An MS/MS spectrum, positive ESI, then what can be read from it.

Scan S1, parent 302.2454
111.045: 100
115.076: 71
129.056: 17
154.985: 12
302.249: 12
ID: Ion formula C18H33NNaO+; adduct and structure open. Another ion of the same compound would help confirm this. Some main peaks are unassigned, so the spectrum may be mixed. tR 11.2 min.

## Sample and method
MS platform: Thermo Fusion
Material: metabolite standards
Run type: standard
Study: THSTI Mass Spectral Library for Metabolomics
Tags: metabolomics, standards
